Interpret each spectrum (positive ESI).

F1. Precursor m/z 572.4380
- 90.0634 | 2,
- 99.1172 | 4,
- 102.1280 | 4,
- 117.0913 | 12 C6H13O2+,
- 131.0708 | 2,
- 133.0863 | 100 C6H13O3+,
- 134.0900 | 2,
- 135.1023 | 2,
- 141.1644 | 6 C10H21+,
- 161.1185 | 1,
- 177.1126 | 29 C8H17O4+,
- 185.1907 | 5 C12H25O+,
- 221.1386 | 4,
- 229.2175 | 8 C14H29O2+,
- 273.2439 | 2,
- 414.1993 | 1,
- 415.2568 | 1,
- 458.1048 | 1,
- 555.4174 | 2
What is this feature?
Tentatively CCCCCCCCCCOCCOCCOCCOCCOCCOCCOCCOCCOCCO or a related isomer (C28H58O10, [M+NH4]+). Likely class: Organooxygen compounds. (p = 0.50). Retention time: 6.0 min.
Chance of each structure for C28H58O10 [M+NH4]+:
CCCCCCCCCCOCCOCCOCCOCCOCCOCCOCCOCCOCCO 50%
CC(C)CCCCCCCOCCOCCOCCOCCOCCOCCOCCOCCOCCO 5%
something else 45%

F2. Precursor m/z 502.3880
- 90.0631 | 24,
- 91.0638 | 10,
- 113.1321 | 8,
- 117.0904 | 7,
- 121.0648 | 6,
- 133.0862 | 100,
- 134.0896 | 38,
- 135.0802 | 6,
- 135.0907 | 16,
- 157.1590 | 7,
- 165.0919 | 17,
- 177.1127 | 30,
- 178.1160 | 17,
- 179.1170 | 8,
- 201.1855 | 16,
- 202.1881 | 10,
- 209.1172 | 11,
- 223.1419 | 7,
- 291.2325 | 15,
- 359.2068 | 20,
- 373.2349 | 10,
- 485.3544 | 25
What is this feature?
Best ion formula, uncertain: C24H54NO9+. What was isolated is the M+2 isotope of that ion. (p = 0.71). Retention time: 4.6 min.

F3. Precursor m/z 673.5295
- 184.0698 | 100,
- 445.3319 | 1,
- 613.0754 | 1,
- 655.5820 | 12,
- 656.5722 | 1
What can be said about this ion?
The ion is C37H74N2O6P+. Retention time: 14.1 min.

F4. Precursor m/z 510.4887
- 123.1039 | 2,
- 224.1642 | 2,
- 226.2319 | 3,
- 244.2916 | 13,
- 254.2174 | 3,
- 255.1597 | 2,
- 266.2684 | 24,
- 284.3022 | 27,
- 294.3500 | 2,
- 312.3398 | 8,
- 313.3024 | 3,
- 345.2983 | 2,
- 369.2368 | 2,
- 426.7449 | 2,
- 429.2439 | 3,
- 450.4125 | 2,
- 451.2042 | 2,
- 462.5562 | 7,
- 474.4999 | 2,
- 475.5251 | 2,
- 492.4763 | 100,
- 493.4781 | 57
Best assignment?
The ion is C32H64NO3+. Retention time: 12.0 min.

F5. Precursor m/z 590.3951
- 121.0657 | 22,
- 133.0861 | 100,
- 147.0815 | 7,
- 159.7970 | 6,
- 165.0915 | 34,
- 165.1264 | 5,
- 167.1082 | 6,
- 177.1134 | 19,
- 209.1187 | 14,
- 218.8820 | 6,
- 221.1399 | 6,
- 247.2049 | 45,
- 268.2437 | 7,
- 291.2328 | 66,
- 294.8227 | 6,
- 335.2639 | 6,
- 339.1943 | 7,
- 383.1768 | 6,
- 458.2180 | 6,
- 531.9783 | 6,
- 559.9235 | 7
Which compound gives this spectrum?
Fragments with one fitting formula: 165.0915 C10H13O2+, 133.0861 C6H13O3+. Possible markers: 133.0861 (polyethylene glycol unit). Retention time: 7.4 min.

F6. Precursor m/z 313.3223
- 95.0856 | 1,
- 108.9640 | 1,
- 154.1962 | 1,
- 257.2479 | 1,
- 268.2643 | 45 C17H34NO+ (C2H7N lost),
- 298.9973 | 1,
- 313.3238 | 100 C19H41N2O+ (precursor)
What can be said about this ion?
Best ion formula, uncertain: C19H41N2O+. (p = 0.85). Retention time: 11.7 min.
Chance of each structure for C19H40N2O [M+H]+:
N-[3-(dimethylamino)propyl]tetradecanamide, CCCCCCCCCCCCCC(=O)NCCCN(C)C 46%
N-[2-(dimethylamino)ethyl]pentadecanamide, CCCCCCCCCCCCCCC(=O)NCCN(C)C 7%
N-[2-(dimethylamino)ethyl]-N-methyltetradecanamide, CCCCCCCCCCCCCC(=O)N(C)CCN(C)C 3%
something else 44%

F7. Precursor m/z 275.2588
- 107.0705 | 100 C4H11O3+ (C12H24 lost),
- 165.0520 | 9,
- 204.8977 | 11,
- 224.8675 | 9,
- 255.0038 | 9,
- 260.2525 | 8,
- 270.3334 | 9
Best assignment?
Best ion formula, uncertain: C16H35O3+. This scan alone may not settle the call. (p = 0.81). Retention time: 8.2 min.
Chance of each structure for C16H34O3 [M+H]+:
2-(2-dodecoxyethoxy)ethanol, CCCCCCCCCCCCOCCOCCO 19%
something else 81%

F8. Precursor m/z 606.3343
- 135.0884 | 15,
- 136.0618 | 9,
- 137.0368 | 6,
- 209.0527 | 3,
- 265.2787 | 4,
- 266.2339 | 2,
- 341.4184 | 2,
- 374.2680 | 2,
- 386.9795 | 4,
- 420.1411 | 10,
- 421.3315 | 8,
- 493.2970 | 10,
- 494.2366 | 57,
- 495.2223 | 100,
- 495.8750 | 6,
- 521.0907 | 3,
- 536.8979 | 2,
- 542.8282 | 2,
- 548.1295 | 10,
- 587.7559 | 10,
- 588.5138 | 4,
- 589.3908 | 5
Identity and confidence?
Best ion formula, uncertain: C36H46NO7+. What was isolated is the M+2 isotope of that ion. Retention time: 4.4 min.

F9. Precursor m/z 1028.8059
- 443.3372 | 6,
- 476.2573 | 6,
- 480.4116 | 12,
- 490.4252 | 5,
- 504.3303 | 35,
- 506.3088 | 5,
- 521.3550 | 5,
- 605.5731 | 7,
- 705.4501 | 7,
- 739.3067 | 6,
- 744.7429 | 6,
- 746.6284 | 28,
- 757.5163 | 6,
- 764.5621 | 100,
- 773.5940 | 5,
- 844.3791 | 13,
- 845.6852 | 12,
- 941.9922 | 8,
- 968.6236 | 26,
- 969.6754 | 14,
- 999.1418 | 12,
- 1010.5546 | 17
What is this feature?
Best ion formula, uncertain: C62H111NO8P+. Retention time: 25.6 min.

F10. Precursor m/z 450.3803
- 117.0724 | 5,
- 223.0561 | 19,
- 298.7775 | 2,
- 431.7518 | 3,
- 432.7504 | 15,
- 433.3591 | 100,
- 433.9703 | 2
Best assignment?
The ion is C24H52NO6+. This scan alone may not settle the call. Retention time: 11.0 min.

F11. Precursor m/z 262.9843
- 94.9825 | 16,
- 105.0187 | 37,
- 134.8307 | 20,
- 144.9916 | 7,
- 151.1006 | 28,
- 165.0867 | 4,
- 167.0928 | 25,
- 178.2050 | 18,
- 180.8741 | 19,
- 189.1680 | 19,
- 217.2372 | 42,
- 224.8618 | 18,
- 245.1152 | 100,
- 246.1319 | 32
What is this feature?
Fragments with one fitting formula: 105.0187 C3H5O4+. Retention time: 0.4 min.

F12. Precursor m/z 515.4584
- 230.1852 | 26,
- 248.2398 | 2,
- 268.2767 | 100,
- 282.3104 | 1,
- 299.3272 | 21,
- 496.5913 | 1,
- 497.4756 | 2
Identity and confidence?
Formula candidates: C33H59N2O2+ (40% of fragment height). Retention time: 10.5 min.

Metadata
Species: Homo sapiens
Acquired on: LTQ Orbitrap Velos
Sample metadata: strain: HEK293T; material: cells; treatment: viral protein NSP4 plasmid; time: 48 h
Study: A global lipid map reveals host dependency factors conserved across SARS-CoV-2 variants
